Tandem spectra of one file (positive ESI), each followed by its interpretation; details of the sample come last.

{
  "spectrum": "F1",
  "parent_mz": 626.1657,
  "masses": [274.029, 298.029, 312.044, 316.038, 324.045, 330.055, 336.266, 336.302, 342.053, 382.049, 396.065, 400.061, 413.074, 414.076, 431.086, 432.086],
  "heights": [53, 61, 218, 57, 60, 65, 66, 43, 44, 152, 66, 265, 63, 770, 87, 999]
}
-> Ranked ion formulas (unconfirmed): C34H28NO11+ 0.50. It comes off at 116 s.

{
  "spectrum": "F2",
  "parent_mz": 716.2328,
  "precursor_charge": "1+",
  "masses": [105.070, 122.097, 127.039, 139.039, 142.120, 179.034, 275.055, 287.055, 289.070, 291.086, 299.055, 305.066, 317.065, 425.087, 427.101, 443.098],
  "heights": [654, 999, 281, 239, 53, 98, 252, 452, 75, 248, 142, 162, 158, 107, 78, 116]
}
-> Fragments with one fitting formula: 127.039 C6H7O3+, 122.097 C8H12N+, 105.070 C8H9+. Ranked ion formulas (unconfirmed): C38H38NO13+ 0.40. It comes off at 195 s.

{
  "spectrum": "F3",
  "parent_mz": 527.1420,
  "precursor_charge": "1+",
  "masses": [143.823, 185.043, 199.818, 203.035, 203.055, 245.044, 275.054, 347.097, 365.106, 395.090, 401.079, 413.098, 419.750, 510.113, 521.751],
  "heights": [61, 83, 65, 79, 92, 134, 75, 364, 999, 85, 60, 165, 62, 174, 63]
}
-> Ranked ion formulas (unconfirmed): C24H23N4O10+ 0.11. It comes off at 116 s.

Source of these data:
Organism: Robinia hispida
Instrument: Orbitrap Fusion
Study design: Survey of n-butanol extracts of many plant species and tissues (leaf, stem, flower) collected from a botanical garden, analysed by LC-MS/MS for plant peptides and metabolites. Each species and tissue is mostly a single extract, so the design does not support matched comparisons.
Setting: botanical garden, adult live plants
Dataset: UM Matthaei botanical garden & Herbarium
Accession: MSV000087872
